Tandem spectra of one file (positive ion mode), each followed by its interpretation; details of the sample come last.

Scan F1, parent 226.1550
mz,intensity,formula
58.0657,39,
68.0501,70,C4H6N+
70.0658,473,C4H8N+
72.0452,165,C3H6NO+
72.0813,128,C4H10N+
82.0654,76,C5H8N+
84.0808,36,
86.0968,51,C5H12N+
96.0449,476,C5H6NO+
100.0761,999,C5H10NO+
108.0811,55,C7H10N+
112.0761,153,C6H10NO+
113.0713,35,
113.1076,132,C6H13N2+
114.0917,633,C6H12NO+
125.1074,147,C7H13N2+
126.0911,117,C7H12NO+
131.1181,167,C6H15N2O+ (loss of C5H5NO)
136.0760,72,C8H10NO+ (loss of C3H10N2O)
155.1177,102,C8H15N2O+ (loss of C3H5NO)
167.1182,373,C9H15N2O+ (loss of C2H5NO)
184.1446,141,C9H18N3O+ (loss of C2H2O)
185.1281,84,C9H17N2O2+ (loss of C2H3N)
186.9902,37,
205.0009,106,
212.0395,72,
216.9090,196,
226.1556,477,precursor
-> Tentative composition C11H20N3O2+. RT 73 s.

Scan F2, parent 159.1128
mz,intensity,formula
72.0450,35,
99.0921,103,C5H11N2+ (loss of C2H4O2)
100.0761,999,C5H10NO+ (*CCCNC(C)=O)
117.1025,117,C5H13N2O+ (loss of C2H2O)
-> Likely N-(3-acetamidopropyl)acetamide, CC(=O)NCCCNC(C)=O (C7H14N2O2, [M+H]+). RT 73 s.
Structure candidates for C7H14N2O2 [M+H]+, most likely first: N-(3-acetamidopropyl)acetamide, CC(=O)NCCCNC(C)=O (0.72); not listed (0.28)

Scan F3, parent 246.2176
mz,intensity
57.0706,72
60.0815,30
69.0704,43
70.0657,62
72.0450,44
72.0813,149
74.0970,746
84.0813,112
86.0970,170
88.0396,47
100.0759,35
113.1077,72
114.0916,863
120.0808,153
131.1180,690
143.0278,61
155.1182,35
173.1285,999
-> Fragments with one fitting formula: 173.1285 C8H17N2O2+, 131.1180 C6H15N2O+, 114.0916 C6H12NO+, 113.1077 C6H13N2+, 86.0970 C5H12N+, 84.0813 C5H10N+, 74.0970 C4H12N+, 72.0813 C4H10N+, 70.0657 C4H8N+. Commonly read as 86.0970 (leucine or isoleucine immonium), though other structures fit. Formula candidates: C12H28N3O2+, score 0.47. RT 82 s.

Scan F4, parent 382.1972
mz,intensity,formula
86.0970,583,C5H12N+
136.0758,999,C8H10NO+
249.1598,320,C14H21N2O2+
-> Likely formula C18H27N3O6 ([M+H]+, ion C18H28N3O6+). RT 85 s.
Structure candidates for C18H27N3O6 [M+H]+, most likely first: Leu-Tyr-Ser, CC(C)CC(N)C(=O)NC(Cc1ccc(O)cc1)C(=O)NC(CO)C(=O)O (0.30); Ile-Tyr-Ser, CCC(C)C(N)C(=O)NC(Cc1ccc(O)cc1)C(=O)NC(CO)C(=O)O (0.04); not listed (0.66)

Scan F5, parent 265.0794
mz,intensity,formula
74.0048,30,
139.0367,79,C5H8NaO3+
149.0322,999,C5H6N2NaO2+
265.0794,441,precursor
-> [M+Na]+ of C10H14N2O5; best candidate, uncertain: Thymidine, Cc1cn(C2CC(O)C(CO)O2)c(=O)[nH]c1=O. RT 87 s.
Structure candidates for C10H14N2O5 [M+Na]+, most likely first: Thymidine, Cc1cn(C2CC(O)C(CO)O2)c(=O)[nH]c1=O (0.55); not listed (0.45)

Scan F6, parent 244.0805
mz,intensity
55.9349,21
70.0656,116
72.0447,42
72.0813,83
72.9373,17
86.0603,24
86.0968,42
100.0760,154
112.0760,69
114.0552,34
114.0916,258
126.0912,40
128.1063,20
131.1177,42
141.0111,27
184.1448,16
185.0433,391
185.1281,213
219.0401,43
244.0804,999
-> Fragments with one fitting formula: 126.0912 C7H12NO+, 114.0916 C6H12NO+, 114.0552 C5H8NO2+, 112.0760 C6H10NO+, 100.0760 C5H10NO+, 86.0968 C5H12N+, 86.0603 C4H8NO+, 72.0813 C4H10N+, 72.0447 C3H6NO+, 70.0656 C4H8N+. Commonly read as 70.0656 (proline immonium), though other structures fit. RT 89 s.

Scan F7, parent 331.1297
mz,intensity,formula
86.0968,68,C5H12N+
129.1025,32,
137.0688,31,
139.0842,455,C5H12N2NaO+
196.0950,102,C8H15NNaO3+
249.1214,37,
267.1314,999,C11H20N2NaO4+ (loss of CH4OS)
331.1293,550,precursor
-> Likely formula C12H24N2O5S ([M+Na]+, ion C12H24N2NaO5S+). RT 89 s.
Structure candidates for C12H24N2O5S [M+Na]+, most likely first: C[S+]([O-])CCNC(=O)CCNC(=O)C(O)C(C)(C)CO (in silico) (0.14); not listed (0.86)

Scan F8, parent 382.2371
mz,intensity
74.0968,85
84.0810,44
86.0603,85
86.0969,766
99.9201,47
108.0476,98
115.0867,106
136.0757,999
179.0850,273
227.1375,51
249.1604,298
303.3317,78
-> Fragments with one fitting formula: 136.0757 C8H10NO+, 115.0867 C5H11N2O+, 86.0969 C5H12N+, 86.0603 C4H8NO+, 74.0968 C4H12N+. Commonly read as 136.0757 (tyrosine immonium), 86.0969 (leucine or isoleucine immonium), though other structures fit. RT 97 s.

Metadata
Organism or sample type: Phormidium molle SAG 26.99
Instrument: Q Exactive HF
Method: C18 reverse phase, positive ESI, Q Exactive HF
Extract: solid-phase extraction of supernatant
Material: culture supernatant (SPE)
Study: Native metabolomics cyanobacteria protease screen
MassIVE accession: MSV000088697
